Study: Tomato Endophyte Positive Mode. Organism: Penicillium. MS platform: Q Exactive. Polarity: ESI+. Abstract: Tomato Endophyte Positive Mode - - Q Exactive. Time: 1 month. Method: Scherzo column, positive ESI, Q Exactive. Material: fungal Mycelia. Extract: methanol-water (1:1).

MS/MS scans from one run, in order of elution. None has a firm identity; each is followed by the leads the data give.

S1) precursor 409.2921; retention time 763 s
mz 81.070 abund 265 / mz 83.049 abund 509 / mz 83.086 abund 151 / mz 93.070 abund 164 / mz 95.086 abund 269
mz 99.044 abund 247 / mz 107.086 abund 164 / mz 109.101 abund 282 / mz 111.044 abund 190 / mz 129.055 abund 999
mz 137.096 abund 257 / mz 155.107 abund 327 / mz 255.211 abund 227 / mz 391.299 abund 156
Low-mass fragments fit 155.107 C9H15O2+, 137.096 C9H13O+, 129.055 C6H9O3+, 111.044 C6H7O2+, 109.101 C8H13+, 107.086 C8H11+, 99.044 C5H7O2+, 95.086 C7H11+, 93.070 C7H9+, 83.086 C6H11+, 83.049 C5H7O+, 81.070 C6H9+. Tentative formulas, best first: C22H42NaO5+ (96% of fragment height). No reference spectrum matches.

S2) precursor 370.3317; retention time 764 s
mz 70.065 abund 46 C4H8N+ / mz 81.070 abund 101 C6H9+ / mz 83.086 abund 67 C6H11+ / mz 95.086 abund 117 C7H11+ / mz 97.101 abund 52 C7H13+
mz 109.101 abund 77 C8H13+ / mz 240.232 abund 70 C15H30NO+ (C7H14O2 lost) / mz 254.247 abund 34 / mz 292.300 abund 115 C20H38N+ (C2H6O3 lost) / mz 310.310 abund 999 C20H40NO+ (C2H4O2 lost)
mz 328.321 abund 354 C20H42NO2+ (C2H2O lost) / mz 334.310 abund 35 / mz 352.321 abund 419 C22H42NO2+ (H2O lost) / mz 370.332 abund 89 C22H44NO3+ (precursor)
Tentatively the lipid Cer 22:1;O2 (C22H43NO3, [M+H]+). Confidence 0.60.

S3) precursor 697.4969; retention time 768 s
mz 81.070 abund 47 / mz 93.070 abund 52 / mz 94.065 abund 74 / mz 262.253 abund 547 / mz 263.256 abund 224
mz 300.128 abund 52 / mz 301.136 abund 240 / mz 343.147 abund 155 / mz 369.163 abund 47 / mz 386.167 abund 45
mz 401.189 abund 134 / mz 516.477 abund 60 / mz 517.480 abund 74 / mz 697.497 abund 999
Low-mass fragments fit 94.065 C6H8N+, 93.070 C7H9+, 81.070 C6H9+. Formula: undetermined. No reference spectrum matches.

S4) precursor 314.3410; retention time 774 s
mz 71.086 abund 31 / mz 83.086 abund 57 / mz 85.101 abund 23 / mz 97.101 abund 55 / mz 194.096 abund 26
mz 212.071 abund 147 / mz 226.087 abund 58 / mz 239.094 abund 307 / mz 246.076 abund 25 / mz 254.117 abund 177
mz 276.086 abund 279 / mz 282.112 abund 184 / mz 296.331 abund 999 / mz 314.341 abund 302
Tentatively the lipid SPB 20:0;O (C20H43NO, [M+H]+).

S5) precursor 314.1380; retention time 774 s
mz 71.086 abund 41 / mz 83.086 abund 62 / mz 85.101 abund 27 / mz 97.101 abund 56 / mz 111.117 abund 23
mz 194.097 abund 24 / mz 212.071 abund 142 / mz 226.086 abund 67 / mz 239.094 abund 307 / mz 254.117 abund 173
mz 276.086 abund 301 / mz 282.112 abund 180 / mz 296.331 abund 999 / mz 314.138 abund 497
Ion formula probably C18H20NO4+. This scan alone may not settle the call.

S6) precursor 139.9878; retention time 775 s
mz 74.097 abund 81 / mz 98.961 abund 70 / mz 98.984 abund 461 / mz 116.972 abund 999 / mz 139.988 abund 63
Reads as inorganic or metal-containing ion. Confidence 0.80.

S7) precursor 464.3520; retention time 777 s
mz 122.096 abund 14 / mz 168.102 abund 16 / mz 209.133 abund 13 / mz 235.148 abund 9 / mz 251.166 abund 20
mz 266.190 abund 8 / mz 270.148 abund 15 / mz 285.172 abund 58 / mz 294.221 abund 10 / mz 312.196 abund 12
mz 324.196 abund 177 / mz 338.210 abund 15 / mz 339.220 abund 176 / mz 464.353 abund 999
Tentative formulas, best first: C31H46NO2+ (89% of fragment height). Assuming C31H46NO2+: fragments: 338.210 C22H28NO2+, 324.196 C21H26NO2+, 312.196 C20H26NO2+, 294.221 C21H28N+, 270.148 C17H20NO2+, 266.190 C19H24N+, 235.148 C18H19+, 209.133 C16H17+, 168.102 C9H14NO2+, 122.096 C8H12N+. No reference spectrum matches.

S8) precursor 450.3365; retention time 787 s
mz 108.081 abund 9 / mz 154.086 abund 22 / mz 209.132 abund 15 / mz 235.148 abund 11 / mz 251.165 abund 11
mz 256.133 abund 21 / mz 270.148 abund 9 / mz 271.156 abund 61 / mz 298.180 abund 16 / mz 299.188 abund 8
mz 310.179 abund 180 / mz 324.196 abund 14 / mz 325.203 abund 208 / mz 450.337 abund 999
Tentative formulas, best first: C30H44NO2+ (96% of fragment height). Assuming C30H44NO2+: fragment formulas: 324.196 C21H26NO2+, 310.179 C20H24NO2+, 298.180 C19H24NO2+, 270.148 C17H20NO2+, 256.133 C16H18NO2+, 235.148 C18H19+, 209.132 C16H17+, 154.086 C8H12NO2+, 108.081 C7H10N+. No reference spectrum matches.

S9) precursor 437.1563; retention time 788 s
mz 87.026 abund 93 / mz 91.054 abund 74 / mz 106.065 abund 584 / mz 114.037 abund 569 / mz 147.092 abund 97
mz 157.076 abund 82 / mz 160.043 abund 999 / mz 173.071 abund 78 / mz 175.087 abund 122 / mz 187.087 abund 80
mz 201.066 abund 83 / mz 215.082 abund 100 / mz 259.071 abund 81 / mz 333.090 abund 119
Tentative formulas, best first: C21H29N2O4S2+ (97% of fragment height). Top candidate: [M+H]+ of C21H28N2O4S2. Assuming C21H29N2O4S2+: main product ions: 333.090 C16H17N2O4S+, 259.071 C13H11N2O4+, 215.082 C12H11N2O2+, 201.066 C11H9N2O2+, 187.087 C11H11N2O+, 175.087 C10H11N2O+, 173.071 C10H9N2O+, 160.043 C6H10NO2S+, 157.076 C10H9N2+, 147.092 C9H11N2+, 114.037 C5H8NS+, 106.065 C7H8N+, 91.054 C7H7+, 87.026 C4H7S+. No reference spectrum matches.

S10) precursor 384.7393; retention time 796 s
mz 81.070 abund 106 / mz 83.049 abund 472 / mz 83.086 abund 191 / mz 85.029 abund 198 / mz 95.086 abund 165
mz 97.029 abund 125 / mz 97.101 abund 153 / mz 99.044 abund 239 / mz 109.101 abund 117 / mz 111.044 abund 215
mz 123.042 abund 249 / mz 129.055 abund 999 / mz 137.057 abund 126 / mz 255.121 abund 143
Low-mass fragments fit 129.055 C6H9O3+, 111.044 C6H7O2+, 109.101 C8H13+, 99.044 C5H7O2+, 97.101 C7H13+, 97.029 C5H5O2+, 95.086 C7H11+, 85.029 C4H5O2+, 83.086 C6H11+, 83.049 C5H7O+, 81.070 C6H9+. Formula: undetermined. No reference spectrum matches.

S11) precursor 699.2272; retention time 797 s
mz 79.054 abund 101 C6H7+ / mz 81.070 abund 95 C6H9+ / mz 91.054 abund 96 C7H7+ / mz 93.070 abund 102 C7H9+ / mz 94.065 abund 180 C6H8N+
mz 95.086 abund 92 C7H11+ / mz 106.065 abund 737 C7H8N+ / mz 114.037 abund 412 C5H8NS+ / mz 160.043 abund 955 C6H10NO2S+ / mz 262.253 abund 891 C18H32N+
mz 263.256 abund 999 / mz 264.259 abund 436 / mz 333.090 abund 111 / mz 518.485 abund 215
Composition C32H39N6O8S2+; not identified further. Confidence 1.00.
Chance of each structure: Ampicillin, CC1(C)SC2C(NC(=O)C(N)c3ccccc3)C(=O)N2C1C(=O)O as [2M+H]+, p=28% | CC1(C)SC(C(NC(=O)C(N)c2ccccc2)C(=O)NC(C(=O)NC2C(=O)N3C2SC(C)(C)C3C(=O)O)c2ccccc2)NC1C(=O)O as [M+H]+, p=24% | CC1(C)SC(C2NC(=O)C(c3ccccc3)NC2=O)NC1C(=O)O as [2M+H]+, p=3% | not listed, p=45%

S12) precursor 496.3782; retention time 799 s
mz 81.070 abund 53 C6H9+ / mz 83.086 abund 94 C6H11+ / mz 87.044 abund 74 C4H7O2+ / mz 93.070 abund 42 C7H9+ / mz 95.085 abund 70 C7H11+
mz 110.096 abund 59 C7H12N+ / mz 111.104 abund 70 / mz 124.076 abund 80 C7H10NO+ / mz 125.120 abund 62 / mz 142.086 abund 148 C7H12NO2+
mz 170.118 abund 43 C9H16NO2+ / mz 182.118 abund 44 C10H16NO2+ / mz 196.133 abund 189 C11H18NO2+ / mz 496.378 abund 999 C32H50NO3+ (precursor)
Ion formula probably C32H50NO3+. Confidence 0.70.

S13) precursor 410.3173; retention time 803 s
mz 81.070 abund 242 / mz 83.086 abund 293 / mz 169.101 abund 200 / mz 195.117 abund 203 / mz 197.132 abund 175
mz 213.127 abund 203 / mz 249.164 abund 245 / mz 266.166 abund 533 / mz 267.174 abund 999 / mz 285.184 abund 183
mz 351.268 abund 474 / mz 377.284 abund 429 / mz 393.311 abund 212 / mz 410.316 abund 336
Tentative formulas, best first: C26H40N3O+ (92% of fragment height). Top candidate: [M+H]+ of C26H39N3O. Assuming C26H40N3O+: main product ions: 351.268 C25H35O+, 267.174 C19H23O+, 249.164 C19H21+, 213.127 C15H17O+, 197.132 C15H17+, 195.117 C15H15+, 169.101 C13H13+, 83.086 C6H11+, 81.070 C6H9+. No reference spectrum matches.

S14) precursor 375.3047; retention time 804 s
mz 81.070 abund 52 C6H9+ / mz 83.086 abund 106 C6H11+ / mz 157.101 abund 137 C12H13+ / mz 195.117 abund 95 C15H15+ (C13H24 lost) / mz 209.133 abund 122 C16H17+ (C12H22 lost)
mz 211.148 abund 50 C16H19+ (C12H20 lost) / mz 221.133 abund 57 C17H17+ (C11H22 lost) / mz 223.148 abund 111 C17H19+ (C11H20 lost) / mz 234.140 abund 57 C18H18+• / mz 235.148 abund 164 C18H19+ (C10H20 lost)
mz 249.164 abund 320 C19H21+ (C9H18 lost) / mz 250.171 abund 173 C19H22+• / mz 251.179 abund 188 C19H23+ (C9H16 lost) / mz 375.305 abund 999 C28H39+ (precursor)
Composition C28H39+; not identified further. This scan alone may not settle the call. Confidence 0.90.

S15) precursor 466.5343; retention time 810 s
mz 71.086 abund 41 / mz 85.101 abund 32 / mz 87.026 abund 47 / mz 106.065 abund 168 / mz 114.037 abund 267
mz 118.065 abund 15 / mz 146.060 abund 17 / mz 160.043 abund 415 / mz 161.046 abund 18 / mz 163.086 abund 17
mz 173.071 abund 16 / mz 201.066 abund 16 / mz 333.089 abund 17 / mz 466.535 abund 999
Ion formula probably C32H68N+. This scan alone may not settle the call.

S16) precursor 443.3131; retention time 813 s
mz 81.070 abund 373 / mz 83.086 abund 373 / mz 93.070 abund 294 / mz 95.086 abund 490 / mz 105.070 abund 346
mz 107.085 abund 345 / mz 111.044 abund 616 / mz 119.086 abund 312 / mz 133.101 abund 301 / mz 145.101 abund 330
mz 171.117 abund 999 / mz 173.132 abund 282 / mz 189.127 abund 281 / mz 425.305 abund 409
Low-mass fragments fit 173.132 C13H17+, 171.117 C13H15+, 145.101 C11H13+, 133.101 C10H13+, 119.086 C9H11+, 111.044 C6H7O2+, 107.085 C8H11+, 105.070 C8H9+, 95.086 C7H11+, 93.070 C7H9+, 83.086 C6H11+, 81.070 C6H9+. Tentative formulas, best first: C26H44NaO4+ (95% of fragment height); C23H43N2O6+ (95% of fragment height). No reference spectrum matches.

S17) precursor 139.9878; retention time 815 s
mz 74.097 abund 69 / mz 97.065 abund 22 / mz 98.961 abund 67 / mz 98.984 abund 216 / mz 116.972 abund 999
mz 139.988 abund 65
Reads as inorganic or metal-containing ion. Confidence 0.80.

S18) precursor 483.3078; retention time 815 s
mz 89.060 abund 53 / mz 123.041 abund 18 C5H8NaO2+ / mz 133.086 abund 28 / mz 163.073 abund 219 C8H12NaO2+ / mz 283.169 abund 48 C19H23O2+
mz 301.140 abund 16 C16H22NaO4+ (C12H22O lost) / mz 309.218 abund 44 C20H30NaO+ (C8H14O4 lost) / mz 325.215 abund 26 C20H30NaO2+ (C8H14O3 lost) / mz 395.218 abund 23 / mz 423.250 abund 163 C25H36NaO4+ (C3H8O lost)
mz 437.303 abund 92 C27H42NaO3+ (CH2O2 lost) / mz 451.282 abund 20 C27H40NaO4+ (CH4O lost) / mz 465.302 abund 25 / mz 483.308 abund 999 C28H44NaO5+ (precursor)
Ion C28H44NaO5+, likely [M+Na]+ of C28H44O5; structure open. Confidence 0.81.

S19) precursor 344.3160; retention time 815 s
mz 70.065 abund 88 C4H8N+ / mz 81.070 abund 186 C6H9+ / mz 83.086 abund 72 C6H11+ / mz 95.086 abund 227 C7H11+ / mz 97.101 abund 63 C7H13+
mz 102.055 abund 31 / mz 106.086 abund 54 C4H12NO2+ / mz 109.101 abund 101 C8H13+ / mz 123.117 abund 37 / mz 254.284 abund 56 C17H36N+ (C3H6O3 lost)
mz 266.284 abund 387 C18H36N+ (C2H6O3 lost) / mz 284.294 abund 213 C18H38NO+ (C2H4O2 lost) / mz 308.294 abund 119 C20H38NO+ (2 H2O lost) / mz 326.305 abund 999 C20H40NO2+ (H2O lost)
Tentatively the lipid Cer 20:0;O2 (C20H41NO3, [M+H]+). Confidence 0.59.

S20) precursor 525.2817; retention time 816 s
mz 81.070 abund 11 / mz 95.086 abund 14 / mz 106.065 abund 17 / mz 114.037 abund 14 / mz 123.042 abund 36 C5H8NaO2+
mz 160.042 abund 27 / mz 163.073 abund 33 C8H12NaO2+ / mz 207.063 abund 24 C9H12NaO4+ / mz 325.214 abund 211 C20H30NaO2+ / mz 341.209 abund 20
mz 399.214 abund 539 C22H32NaO5+ (C7H10O2 lost) / mz 483.308 abund 54 / mz 484.311 abund 106 / mz 525.282 abund 999 C29H42NaO7+ (precursor)
Ion formula probably C29H42NaO7+. Confidence 0.64.

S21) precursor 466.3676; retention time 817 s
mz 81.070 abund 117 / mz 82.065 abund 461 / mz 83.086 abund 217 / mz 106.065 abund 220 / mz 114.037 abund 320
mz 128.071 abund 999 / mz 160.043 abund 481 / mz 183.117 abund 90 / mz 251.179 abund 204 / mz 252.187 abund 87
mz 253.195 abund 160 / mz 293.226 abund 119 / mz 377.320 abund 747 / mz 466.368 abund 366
Low-mass fragments fit 128.071 C6H10NO2+, 106.065 C7H8N+, 83.086 C6H11+, 82.065 C5H8N+, 81.070 C6H9+. Formula: undetermined. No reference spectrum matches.

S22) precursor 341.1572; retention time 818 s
mz 95.086 abund 44 C7H11+ / mz 97.065 abund 60 C6H9O+ / mz 109.101 abund 43 C8H13+ / mz 121.101 abund 28 C9H13+ / mz 123.042 abund 56 C5H8NaO2+
mz 123.080 abund 44 C8H11O+ / mz 181.084 abund 72 C8H14NaO3+ (C7H12O4 lost) / mz 183.063 abund 148 C7H12NaO4+ (C8H14O3 lost) / mz 197.078 abund 126 C8H14NaO4+ (C7H12O3 lost) / mz 209.079 abund 326 C9H14NaO4+ (C6H12O3 lost)
mz 235.131 abund 29 C12H20NaO3+ (C3H6O4 lost) / mz 237.110 abund 33 C11H18NaO4+ (C4H8O3 lost) / mz 253.141 abund 108 C12H22NaO4+ (C3H4O3 lost) / mz 341.158 abund 999 C15H26NaO7+ (precursor)
Ion formula probably C15H26NaO7+. Confidence 0.60.

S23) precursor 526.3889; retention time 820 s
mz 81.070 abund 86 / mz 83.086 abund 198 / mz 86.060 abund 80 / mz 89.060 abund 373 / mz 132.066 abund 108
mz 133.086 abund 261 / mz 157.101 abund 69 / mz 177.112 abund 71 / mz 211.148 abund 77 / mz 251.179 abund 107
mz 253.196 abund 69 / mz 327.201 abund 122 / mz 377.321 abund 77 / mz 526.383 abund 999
Low-mass fragments fit 157.101 C12H13+, 133.086 C6H13O3+, 132.066 C5H10NO3+, 89.060 C4H9O2+, 86.060 C4H8NO+, 83.086 C6H11+, 81.070 C6H9+. Formula: undetermined. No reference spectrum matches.

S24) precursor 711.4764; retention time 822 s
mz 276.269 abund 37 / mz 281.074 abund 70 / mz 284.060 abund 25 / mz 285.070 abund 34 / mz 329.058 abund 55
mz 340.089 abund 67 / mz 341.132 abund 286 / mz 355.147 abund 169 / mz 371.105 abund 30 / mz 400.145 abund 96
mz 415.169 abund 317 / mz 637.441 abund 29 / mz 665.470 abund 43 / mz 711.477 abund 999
Neutral losses: CH2O2 to 665.470. Tentative formulas, best first: C42H67N2O5S+ (100% of fragment height). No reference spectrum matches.

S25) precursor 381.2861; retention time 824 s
mz 84.081 abund 134 C5H10N+ / mz 86.097 abund 108 C5H12N+ / mz 112.076 abund 113 C6H10NO+ / mz 126.091 abund 160 C7H12NO+ / mz 180.102 abund 78 C10H14NO2+
mz 206.118 abund 44 C12H16NO2+ (C8H21N3O lost) / mz 209.079 abund 40 C9H11N3O3+• / mz 225.160 abund 45 C12H21N2O2+ (C8H16N2O lost) / mz 234.113 abund 164 / mz 236.128 abund 44 C13H18NO3+ (C7H19N3 lost)
mz 279.171 abund 69 C15H23N2O3+ (C5H14N2 lost) / mz 291.170 abund 249 / mz 336.228 abund 222 C18H30N3O3+ (C2H7N lost) / mz 381.286 abund 999 C20H37N4O3+ (precursor)
Ion formula probably C20H37N4O3+. This scan alone may not settle the call. Confidence 0.71.
Chance of each structure for C20H36N4O3 [M+H]+: CCCCN1C(=O)C(CC(=O)NCCCN(C)C)CC(C(=O)N(C)C)=C1C, p=25% | not listed, p=75%

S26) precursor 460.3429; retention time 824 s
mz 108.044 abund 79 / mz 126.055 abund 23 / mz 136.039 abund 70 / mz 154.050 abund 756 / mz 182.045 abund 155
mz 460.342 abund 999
Tentative formulas, best first: C28H46NO4+ (96% of fragment height). Assuming C28H46NO4+: fragment formulas: 182.045 C8H8NO4+, 154.050 C7H8NO3+, 136.039 C7H6NO2+, 108.044 C6H6NO+. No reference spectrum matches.

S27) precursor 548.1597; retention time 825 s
mz 114.037 abund 56 C5H8NS+ / mz 116.049 abund 88 C8H6N+ / mz 143.060 abund 479 C9H7N2+ / mz 160.043 abund 75 C6H10NO2S+ / mz 171.055 abund 66
mz 189.066 abund 378 C10H9N2O2+ / mz 216.077 abund 87 / mz 217.061 abund 667 / mz 304.107 abund 999 / mz 332.103 abund 40
Ion C27H26N5O6S+, likely [M+H]+ of C27H25N5O6S; structure open. Likely class: Peptidomimetics. Confidence 0.99.
Chance of each structure for C27H25N5O6S [M+H]+: CC1(C)SC2C(NC(=O)C(NC(=O)c3cnc(-c4ccccc4)[nH]c3=O)c3ccccc3)C(=O)N2C1C(=O)O (in silico), p=12% | not listed, p=88%

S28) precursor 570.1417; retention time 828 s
mz 71.086 abund 165 C5H11+ / mz 85.101 abund 121 C6H13+ / mz 89.060 abund 684 / mz 133.086 abund 383 / mz 177.112 abund 122
mz 182.025 abund 101 C6H9NNaO2S+ / mz 238.059 abund 66 / mz 326.090 abund 229 / mz 367.117 abund 84 / mz 383.112 abund 97
mz 411.106 abund 698 / mz 447.347 abund 56 / mz 553.430 abund 56 / mz 570.142 abund 999 C27H25N5NaO6S+ (precursor)
Ion C27H25N5NaO6S+, likely [M+Na]+ of C27H25N5O6S; structure open. Likely class: Peptidomimetics. This ion alone may not settle the call. Confidence 0.87.

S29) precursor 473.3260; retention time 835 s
mz 71.086 abund 89 C5H11+ / mz 81.070 abund 394 C6H9+ / mz 83.086 abund 277 C6H11+ / mz 93.070 abund 175 C7H9+ / mz 95.086 abund 189 C7H11+
mz 107.086 abund 186 C8H11+ / mz 109.065 abund 86 C7H9O+ / mz 109.101 abund 148 C8H13+ / mz 121.065 abund 151 C8H9O+ / mz 123.042 abund 89
mz 163.148 abund 160 C12H19+ / mz 315.195 abund 415 C20H27O3+ (C9H18O2 lost) / mz 439.321 abund 999 / mz 473.319 abund 195
Ion formula probably C29H45O5+. Confidence 0.83.
